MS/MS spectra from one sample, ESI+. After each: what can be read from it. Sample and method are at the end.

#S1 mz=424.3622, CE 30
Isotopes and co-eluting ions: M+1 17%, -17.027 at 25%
strong (>30%): 133.0858 89.0601
medium (5-30%): 239.1485 [C10H23O6+] 177.1118 85.1016 [C6H13+] 71.0861 [C5H11+] 57.0705 [C4H9+]
weak (<5%): 378.2419 148.0036 99.1171 [C7H15+]
Assignment: Tentatively Laureth-5, CCCCCCCCCCCCOCCOCCOCCOCCOCCO or a related isomer (C22H46O6, [M+NH4]+). Likely class: Organooxygen compounds. (p = 0.69). Retention time: 0.5 min.
Possible structures for C22H46O6 [M+NH4]+ (probability): 0.69 Laureth-5, CCCCCCCCCCCCOCCOCCOCCOCCOCCO; 0.07 CCCCCC(C)CCCCCOCCOCCOCCOCCOCCO; 0.06 CCCCCCCCC(C)CCOCCOCCOCCOCCOCCO; 0.03 CCCCCCC(C)CCCCOCCOCCOCCOCCOCCO; 0.15 not listed

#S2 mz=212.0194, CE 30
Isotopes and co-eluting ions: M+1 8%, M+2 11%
strong (>30%): 212.0196 [C9H10NOS2+ precursor] 194.0092 [C9H8NS2+ (H2O lost)] 167.9935 [C7H6NS2+ (C2H4O lost)]
weak (<5%): 165.9778 [C7H4NS2+ (C2H6O lost)]
Assignment: Likely 2-(1,3-benzothiazol-2-ylsulfanyl)ethanol, OCCSc1nc2ccccc2s1 (C9H9NOS2, [M+H]+). Likely class: Benzothiazoles. (p = 0.79). Retention time: 0.5 min.
Possible structures for C9H9NOS2 [M+H]+ (probability): 0.79 2-(1,3-benzothiazol-2-ylsulfanyl)ethanol, OCCSc1nc2ccccc2s1; 0.21 not listed

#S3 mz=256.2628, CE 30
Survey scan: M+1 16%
strong (>30%): 256.2632 [C16H34NO+ precursor]
weak (<5%): 194.0091 116.1071 [C6H14NO+] 102.0917 [C5H12NO+] 88.0761 [C4H10NO+] 74.0606 [C3H8NO+] 71.0861 [C5H11+] 57.0705 [C4H9+]
Assignment: Likely Palmitamide, CCCCCCCCCCCCCCCC(N)=O or a close isomer (C16H33NO, [M+H]+). Likely class: Fatty Acyls. (p = 0.85). Retention time: 0.5 min.
Possible structures for C16H33NO [M+H]+ (probability): 0.85 Palmitamide, CCCCCCCCCCCCCCCC(N)=O; 0.15 not listed

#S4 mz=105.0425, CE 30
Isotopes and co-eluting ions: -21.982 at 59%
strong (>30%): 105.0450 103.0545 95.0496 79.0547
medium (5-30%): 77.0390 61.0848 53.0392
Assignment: No confident formula. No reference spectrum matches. Retention time: 0.5 min.

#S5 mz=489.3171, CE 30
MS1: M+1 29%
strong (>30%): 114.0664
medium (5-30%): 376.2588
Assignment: Ion formula C24H50KO7+; adduct and structure open. Another ion of the same compound would help confirm this. Retention time: 0.5 min.

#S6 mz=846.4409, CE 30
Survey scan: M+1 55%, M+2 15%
strong (>30%): 135.0804 [C9H11O+] 119.0857 [C9H11+]
weak (<5%): 415.2105 281.1379 147.0650 [C6H11O4+] 129.0546 [C6H9O3+] 107.0858 69.0341
Assignment: Tentatively Dimethyldibenzylidene sorbitol, Cc1ccc(C2OC3COC(c4ccc(C)c(C)c4)OC3C(C(O)CO)O2)cc1C or a related isomer (C24H30O6, [2M+NH4]+). Another ion of the same compound would help confirm this. (p = 0.52). Retention time: 0.5 min.

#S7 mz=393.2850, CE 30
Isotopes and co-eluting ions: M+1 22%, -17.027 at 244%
strong (>30%): 376.2589 [C21H34N3O3+ (NH3 lost)]
Assignment: Tentatively CC(C)(C)C(=O)Nc1cc(NC(=O)C(C)(C)C)cc(NC(=O)C(C)(C)C)c1 (C21H33N3O3, [M+NH4]+). Another ion of the same compound would help confirm this. (p = 0.68). Retention time: 0.5 min.

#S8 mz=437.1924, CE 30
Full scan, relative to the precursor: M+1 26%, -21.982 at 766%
strong (>30%): 437.1930 [C24H30NaO6+ precursor]
weak (<5%): 376.2587 303.1198 [C15H20NaO5+]
Assignment: Ion formula C24H30NaO6+; adduct and structure open. A better scan would help confirm this. (p = 0.90). Retention time: 0.5 min.
Possible structures for C24H30O6 [M+Na]+ (probability): 0.09 Eplerenone, COC(=O)C1CC2=CC(=O)CCC2(C)C23OC2CC2(C)C(CCC24CCC(=O)O4)C13; 0.03 CCc1ccc(C2OC3COC(c4ccc(CC)cc4)OC3C(C(O)CO)O2)cc1; 0.88 not listed

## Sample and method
Organism: Mus musculus
Instrument: Thermo Q Exactive HF-X Orbitrap
Extract: acetonitrile/methanol/water 4/4/2
Genotype: wild type
Method: HILIC positive mode
Treatment: fed (control)
Material: Liver
Title: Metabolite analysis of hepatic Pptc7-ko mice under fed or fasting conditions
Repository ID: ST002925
